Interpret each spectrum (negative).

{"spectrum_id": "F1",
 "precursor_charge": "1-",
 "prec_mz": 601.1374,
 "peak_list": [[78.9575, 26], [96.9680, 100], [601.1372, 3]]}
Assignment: Ion formula probably C23H30NaO17-. This ion alone may not settle the call. Some main peaks are unassigned, so the spectrum may be mixed. Retention 9.5 min. Collision energy 30.

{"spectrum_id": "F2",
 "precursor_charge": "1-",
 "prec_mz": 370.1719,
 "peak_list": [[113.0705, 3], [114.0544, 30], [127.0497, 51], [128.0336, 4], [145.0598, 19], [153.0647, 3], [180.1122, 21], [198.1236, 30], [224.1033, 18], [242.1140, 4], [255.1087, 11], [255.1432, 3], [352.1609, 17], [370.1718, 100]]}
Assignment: [M-H]- of C15H25N5O6; a weak lead is Gln-Pro-Gln, NC(=O)CCC(N)C(=O)N1CCCC1C(=O)NC(CCC(N)=O)C(=O)O or something close to it. Class: Polypeptides. Confidence 0.51. Retention 9.2 min. Collision energy 30.
Ranked candidates for C15H25N5O6 [M-H]-: Gln-Pro-Gln, NC(=O)CCC(N)C(=O)N1CCCC1C(=O)NC(CCC(N)=O)C(=O)O, p=28%; Pro-Gln-Gln, NC(=O)CCC(NC(=O)C(CCC(N)=O)NC(=O)C1CCCN1)C(=O)O, p=3%; something else, p=69%
Assigned peaks: 113.0705 C5H9N2O-; 114.0544 C5H8NO2-; 127.0497 C5H7N2O2-; 128.0336 C5H6NO3-; 145.0598 C5H9N2O3-; 153.0647 C7H9N2O2-; 180.1122 C9H14N3O- (loss of C6H10N2O5); 198.1236 C9H16N3O2- (loss of C6H8N2O4); 255.1432 C11H19N4O3- (loss of C4H5NO3); 352.1609 C15H22N5O5- (loss of H2O); 370.1718 C15H24N5O6- (precursor)

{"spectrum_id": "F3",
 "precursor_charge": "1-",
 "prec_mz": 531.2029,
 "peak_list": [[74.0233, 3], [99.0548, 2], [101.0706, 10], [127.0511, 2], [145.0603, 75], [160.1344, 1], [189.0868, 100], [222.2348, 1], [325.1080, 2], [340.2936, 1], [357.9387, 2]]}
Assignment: Small ions: 101.0706 C4H9N2O-. Ranked ion formulas (unconfirmed): C19H35N2O15-, score 0.33. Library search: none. Retention 8.8 min. Collision energy 30.

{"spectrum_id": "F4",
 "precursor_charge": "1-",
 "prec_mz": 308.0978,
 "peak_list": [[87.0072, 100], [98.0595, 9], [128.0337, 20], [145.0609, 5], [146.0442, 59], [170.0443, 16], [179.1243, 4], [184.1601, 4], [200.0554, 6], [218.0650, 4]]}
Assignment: Tentatively N-acetylneuraminate, CC(=O)NC1C(O)CC(O)(C(=O)O)OC1C(O)C(O)CO (C11H19NO9, [M-H]-). Class: Organooxygen compounds. Confidence 0.52. Retention 9.5 min. Collision energy 30.
Ranked candidates for C11H19NO9 [M-H]-: N-acetylneuraminate, CC(=O)NC1C(O)CC(O)(C(=O)O)OC1C(O)C(O)CO, p=52%; Aceneuramic acid, CC(=O)NC(C(O)CC(=O)C(=O)O)C(O)C(O)C(O)CO, p=15%; 3-acetyl-5-amino-4,6,7,8,9-pentahydroxy-2-oxononanoic acid, CC(=O)C(C(=O)C(=O)O)C(O)C(N)C(O)C(O)C(O)CO, p=9%; NC(CCC(=O)O)C(=O)OC(C=O)C(O)C(O)C(O)CO, p=6%; something else, p=18%
Assigned peaks: 87.0072 C3H3O3-; 98.0595 C5H8NO-; 128.0337 C5H6NO3- (loss of C6H12O6); 146.0442 C5H8NO4- (loss of C6H10O5); 170.0443 C7H8NO4- (loss of C4H10O5); 200.0554 C8H10NO5- (loss of C3H8O4); 218.0650 C8H12NO6- (loss of C3H6O3)

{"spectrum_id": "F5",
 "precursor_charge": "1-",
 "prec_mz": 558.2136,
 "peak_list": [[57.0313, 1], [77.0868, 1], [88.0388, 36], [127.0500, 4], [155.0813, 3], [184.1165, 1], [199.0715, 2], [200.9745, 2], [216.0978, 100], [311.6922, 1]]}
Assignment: Small ions: 88.0388 C3H6NO2-. Ranked ion formulas (unconfirmed): C20H36N3O15-, score 0.31. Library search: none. Retention 8.9 min. Collision energy 30.

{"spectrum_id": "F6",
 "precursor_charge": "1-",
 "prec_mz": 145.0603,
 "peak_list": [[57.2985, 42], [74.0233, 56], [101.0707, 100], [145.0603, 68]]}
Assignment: C5H9N2O3-; most likely C5H10N2O3 as [M-H]-. No structure assigned. This scan alone may not settle the call. Confidence 0.83. Retention 9.1 min. Collision energy 30.
Ranked candidates for C5H10N2O3 [M-H]-: Glycyl-Alanine, CC(NC(=O)CN)C(=O)O, p=10%; glycylsarcosine, CN(CC(=O)O)C(=O)CN, p=3%; something else, p=87%
Assigned peaks: 74.0233 C2H4NO2- (loss of C3H5NO); 101.0707 C4H9N2O- (loss of CO2); 145.0603 C5H9N2O3- (precursor)

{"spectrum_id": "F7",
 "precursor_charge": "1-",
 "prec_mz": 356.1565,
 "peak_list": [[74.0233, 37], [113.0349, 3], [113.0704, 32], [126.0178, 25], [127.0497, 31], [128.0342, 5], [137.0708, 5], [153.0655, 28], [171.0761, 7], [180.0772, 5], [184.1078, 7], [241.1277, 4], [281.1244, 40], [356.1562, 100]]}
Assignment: C14H22N5O6-; most likely C14H23N5O6 as [M-H]-. No structure assigned. Class: Polypeptides. Confidence 0.99. Retention 9.1 min. Collision energy 30.
Ranked candidates for C14H23N5O6 [M-H]-: NC(=O)CCC(NC(=O)CNC(=O)C1CCCN1)C(=O)NCC(=O)O (in silico), p=12%; NCC(=O)N1CCCC1C(=O)NC(CCC(N)=O)C(=O)NCC(=O)O (in silico), p=4%; something else, p=84%
Assigned peaks: 74.0233 C2H4NO2-; 113.0349 C4H5N2O2-; 113.0704 C5H9N2O-; 126.0178 C5H4NO3-; 127.0497 C5H7N2O2-; 128.0342 C5H6NO3-; 137.0708 C7H9N2O-; 153.0655 C7H9N2O2-; 171.0761 C7H11N2O3- (loss of C7H11N3O3); 184.1078 C8H14N3O2- (loss of C6H8N2O4); 241.1277 C10H17N4O3- (loss of C4H5NO3); 356.1562 C14H22N5O6- (precursor)

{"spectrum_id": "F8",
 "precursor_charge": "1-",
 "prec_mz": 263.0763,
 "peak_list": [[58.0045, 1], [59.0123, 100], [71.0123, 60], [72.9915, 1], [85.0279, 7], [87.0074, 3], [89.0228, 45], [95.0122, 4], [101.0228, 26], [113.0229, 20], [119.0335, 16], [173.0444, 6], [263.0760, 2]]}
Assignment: C10H15O8-; most likely C10H16O8 as [M-H]-. No structure assigned. Confidence 0.87. Retention 9.1 min. Collision energy 30.
Ranked candidates for C10H16O8 [M-H]-: Kinsenoside, O=C1CC(OC2OC(CO)C(O)C(O)C2O)CO1, p=17%; something else, p=83%
Assigned peaks: 59.0123 C2H3O2-; 71.0123 C3H3O2- (loss of C7H12O6); 85.0279 C4H5O2- (loss of C6H10O6); 89.0228 C3H5O3- (loss of C7H10O5); 101.0228 C4H5O3- (loss of C6H10O5); 113.0229 C5H5O3- (loss of C5H10O5); 119.0335 C4H7O4- (loss of C6H8O4); 173.0444 C7H9O5- (loss of C3H6O3); 263.0760 C10H15O8- (precursor)

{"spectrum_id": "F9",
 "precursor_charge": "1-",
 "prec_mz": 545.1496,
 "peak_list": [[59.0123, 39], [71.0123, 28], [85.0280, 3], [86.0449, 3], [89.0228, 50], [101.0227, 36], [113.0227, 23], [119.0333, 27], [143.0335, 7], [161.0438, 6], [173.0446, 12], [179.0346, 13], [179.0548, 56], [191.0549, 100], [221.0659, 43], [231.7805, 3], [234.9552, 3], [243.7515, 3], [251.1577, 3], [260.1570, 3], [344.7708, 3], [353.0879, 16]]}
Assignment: Ranked ion formulas (unconfirmed): C23H29O15-, score 0.69. If right, neutral C23H30O15, [M-H]-. If C23H29O15-: assigned ions: 353.0879 C9H21O14-, 221.0659 C8H13O7-, 191.0549 C7H11O6-, 179.0548 C6H11O6-, 179.0346 C9H7O4-, 173.0446 C7H9O5-, 161.0438 C6H9O5-, 143.0335 C6H7O4-, 119.0333 C4H7O4-, 113.0227 C5H5O3-, 101.0227 C4H5O3-, 89.0228 C3H5O3-, 71.0123 C3H3O2-, 59.0123 C2H3O2-. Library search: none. Retention 10.1 min. Collision energy 30.

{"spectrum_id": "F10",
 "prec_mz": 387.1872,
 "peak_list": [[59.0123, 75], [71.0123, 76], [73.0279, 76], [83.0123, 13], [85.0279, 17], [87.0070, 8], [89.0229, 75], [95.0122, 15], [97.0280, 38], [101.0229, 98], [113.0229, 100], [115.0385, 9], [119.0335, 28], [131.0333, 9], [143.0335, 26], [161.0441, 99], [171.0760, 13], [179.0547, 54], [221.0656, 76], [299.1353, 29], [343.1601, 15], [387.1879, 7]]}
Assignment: C16H27N4O7-; most likely C16H28N4O7 as [M-H]-. No structure assigned. This scan alone may not settle the call. Confidence 0.89. The spectrum may be mixed. Retention 8.9 min. Collision energy 30.
Ranked candidates for C16H28N4O7 [M-H]-: CC(N)C(=O)NC(C(=O)N1CCCC1C(=O)NC(C(=O)O)C(C)O)C(C)O (in silico), p=13%; CC(NC(=O)C1CCCN1C(=O)C(NC(=O)C(N)C(C)O)C(C)O)C(=O)O, p=4%; something else, p=83%
Assigned peaks: 59.0123 C2H3O2-; 71.0123 C3H3O2-; 73.0279 C3H5O2-; 83.0123 C4H3O2-; 85.0279 C4H5O2-; 87.0070 C3H3O3-; 89.0229 C3H5O3-; 95.0122 C5H3O2-; 97.0280 C5H5O2-; 101.0229 C4H5O3-; 113.0229 C5H5O3-; 115.0385 C5H7O3-; 119.0335 C4H7O4-; 131.0333 C5H7O4-; 143.0335 C6H7O4-; 171.0760 C7H11N2O3-; 221.0656 C8H13O7- (loss of C8H14N4); 343.1601 C14H23N4O6- (loss of C2H4O); 387.1879 C16H27N4O7- (precursor)

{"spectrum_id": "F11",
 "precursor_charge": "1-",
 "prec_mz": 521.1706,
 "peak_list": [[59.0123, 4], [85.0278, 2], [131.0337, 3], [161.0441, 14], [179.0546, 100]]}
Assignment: Ranked ion formulas (unconfirmed): C29H30O7P-, score 0.27. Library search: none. Retention 9.0 min. Collision energy 30.

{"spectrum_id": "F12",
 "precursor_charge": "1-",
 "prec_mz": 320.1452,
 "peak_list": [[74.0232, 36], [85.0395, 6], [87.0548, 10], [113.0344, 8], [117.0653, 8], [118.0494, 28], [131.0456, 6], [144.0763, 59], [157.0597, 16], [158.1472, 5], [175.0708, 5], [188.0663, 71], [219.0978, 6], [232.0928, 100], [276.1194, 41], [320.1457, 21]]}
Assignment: Small ions: 118.0494 C4H8NO3-, 117.0653 C4H9N2O2-, 87.0548 C3H7N2O-, 85.0395 C3H5N2O-, 74.0232 C2H4NO2-. Commonly read as 74.0232 (glycinate), though other structures fit. No formula scored well. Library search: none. Retention 9.1 min. Collision energy 30.

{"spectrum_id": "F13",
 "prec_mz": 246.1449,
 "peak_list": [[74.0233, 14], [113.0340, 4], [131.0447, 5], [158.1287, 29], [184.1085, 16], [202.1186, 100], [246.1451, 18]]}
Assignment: [M-H]- of C10H21N3O4; probably Lysyl threonine, CC(O)C(NC(=O)C(N)CCCCN)C(=O)O or a near isomer. Class: Carboxylic acids and derivatives. Confidence 0.72. Retention 9.8 min. Collision energy 30.
Ranked candidates for C10H21N3O4 [M-H]-: Lysyl threonine, CC(O)C(NC(=O)C(N)CCCCN)C(=O)O, p=72%; something else, p=28%
Assigned peaks: 74.0233 C2H4NO2- (loss of C8H16N2O2); 131.0447 C4H7N2O3- (loss of C6H13NO); 158.1287 C7H16N3O- (loss of C3H4O3); 202.1186 C8H16N3O3- (loss of C2H4O); 246.1451 C10H20N3O4- (precursor)

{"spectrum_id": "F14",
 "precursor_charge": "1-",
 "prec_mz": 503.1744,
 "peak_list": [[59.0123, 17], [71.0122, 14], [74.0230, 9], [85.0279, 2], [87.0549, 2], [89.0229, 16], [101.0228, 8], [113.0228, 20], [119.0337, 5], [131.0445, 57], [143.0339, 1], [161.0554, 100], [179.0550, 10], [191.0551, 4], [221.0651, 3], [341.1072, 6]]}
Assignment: Small ions: 89.0229 C3H5O3-, 74.0230 C2H4NO2-, 71.0122 C3H3O2-, 59.0123 C2H3O2-. Commonly read as 89.0229 (lactate), though other structures fit. No formula scored well. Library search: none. Retention 9.3 min. Collision energy 30.

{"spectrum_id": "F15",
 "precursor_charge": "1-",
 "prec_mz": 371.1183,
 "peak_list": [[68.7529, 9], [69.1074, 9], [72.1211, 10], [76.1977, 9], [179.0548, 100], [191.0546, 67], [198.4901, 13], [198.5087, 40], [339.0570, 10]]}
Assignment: Ion formula probably C13H23O12-. Confidence 0.84. Retention 10.1 min. Collision energy 30.
Assigned peaks: 179.0548 C6H11O6- (loss of C7H12O6); 191.0546 C7H11O6- (loss of C6H12O6)

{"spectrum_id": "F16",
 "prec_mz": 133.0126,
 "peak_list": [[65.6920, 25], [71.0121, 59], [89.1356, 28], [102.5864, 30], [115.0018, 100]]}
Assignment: The ion is C4H5O5-. Confidence 0.92. Retention 10.0 min. Collision energy 30.
Assigned peaks: 71.0121 C3H3O2- (loss of CH2O3); 115.0018 C4H3O4- (loss of H2O)

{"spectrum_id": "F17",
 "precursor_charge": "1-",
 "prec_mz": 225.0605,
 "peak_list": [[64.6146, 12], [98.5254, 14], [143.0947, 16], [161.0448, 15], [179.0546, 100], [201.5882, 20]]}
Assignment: The ion is C7H13O8-. Confidence 1.00. Retention 9.0 min. Collision energy 30.
Assigned peaks: 161.0448 C6H9O5- (loss of CH2O2 + H2O); 179.0546 C6H11O6- (loss of CH2O2)

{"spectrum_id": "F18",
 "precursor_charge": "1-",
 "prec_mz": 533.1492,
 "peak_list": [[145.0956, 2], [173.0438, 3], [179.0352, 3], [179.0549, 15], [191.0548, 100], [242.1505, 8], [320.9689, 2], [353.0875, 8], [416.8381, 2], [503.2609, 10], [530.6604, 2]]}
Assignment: C22H29O15-; most likely C22H30O15 as [M-H]-. No structure assigned. Confidence 0.89. Retention 9.3 min. Collision energy 30.
Assigned peaks: 179.0549 C6H11O6-; 191.0548 C7H11O6-; 353.0875 C9H21O14- (loss of C13H8O)

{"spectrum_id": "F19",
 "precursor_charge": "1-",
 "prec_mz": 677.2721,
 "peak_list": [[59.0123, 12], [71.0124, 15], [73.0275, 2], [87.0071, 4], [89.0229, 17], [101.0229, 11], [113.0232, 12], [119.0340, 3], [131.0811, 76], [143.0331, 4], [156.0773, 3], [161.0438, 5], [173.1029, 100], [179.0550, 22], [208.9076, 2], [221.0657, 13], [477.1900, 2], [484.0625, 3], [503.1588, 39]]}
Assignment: Small ions: 113.0232 C5H5O3-, 89.0229 C3H5O3-, 71.0124 C3H3O2-, 59.0123 C2H3O2-. Commonly read as 89.0229 (lactate), though other structures fit. Ranked ion formulas (unconfirmed): C29H45N2O16-, score 0.23. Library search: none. Retention 9.6 min. Collision energy 30.

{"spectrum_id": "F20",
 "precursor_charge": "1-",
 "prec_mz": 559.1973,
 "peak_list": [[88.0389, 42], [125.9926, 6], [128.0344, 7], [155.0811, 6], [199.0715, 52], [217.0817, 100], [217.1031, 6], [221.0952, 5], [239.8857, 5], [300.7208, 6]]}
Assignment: Small ions: 128.0344 C5H6NO3-, 88.0389 C3H6NO2-. No formula scored well. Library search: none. Retention 8.9 min. Collision energy 30.

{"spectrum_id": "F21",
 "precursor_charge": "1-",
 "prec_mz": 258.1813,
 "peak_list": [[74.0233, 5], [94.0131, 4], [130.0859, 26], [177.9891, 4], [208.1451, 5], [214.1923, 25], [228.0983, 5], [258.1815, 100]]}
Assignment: [M-H]- of C12H25N3O3; a weak lead is H-Lys-Leu-OH, CC(C)CC(NC(=O)C(N)CCCCN)C(=O)O or something close to it. Retention 8.9 min. Collision energy 30.

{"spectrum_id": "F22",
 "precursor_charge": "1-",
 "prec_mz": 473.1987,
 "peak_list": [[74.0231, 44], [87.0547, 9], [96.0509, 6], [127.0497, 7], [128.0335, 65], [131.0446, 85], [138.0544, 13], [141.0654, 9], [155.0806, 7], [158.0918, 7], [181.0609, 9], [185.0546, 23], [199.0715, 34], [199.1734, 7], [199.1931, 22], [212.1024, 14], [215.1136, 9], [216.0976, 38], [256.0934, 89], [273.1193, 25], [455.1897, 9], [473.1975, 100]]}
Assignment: Ion formula probably C18H29N6O9-. Confidence 0.82. Retention 9.1 min. Collision energy 30.
Assigned peaks: 74.0231 C2H4NO2-; 87.0547 C3H7N2O-; 127.0497 C5H7N2O2-; 128.0335 C5H6NO3-; 131.0446 C4H7N2O3-; 138.0544 C7H8NO2-; 141.0654 C6H9N2O2-; 155.0806 C7H11N2O2-; 158.0918 C6H12N3O2-; 181.0609 C8H9N2O3-; 185.0546 C7H9N2O4-; 212.1024 C9H14N3O3-; 215.1136 C8H15N4O3-; 216.0976 C8H14N3O4-; 473.1975 C18H29N6O9- (precursor)

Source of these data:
Source: Homo sapiens
Acquired on: Thermo Q Exactive Plus Orbitrap
Material: jejunum lumen supernatant
Time: time point 11
Method: HILIC, negative mode
This injection: factor: Time point 11
Data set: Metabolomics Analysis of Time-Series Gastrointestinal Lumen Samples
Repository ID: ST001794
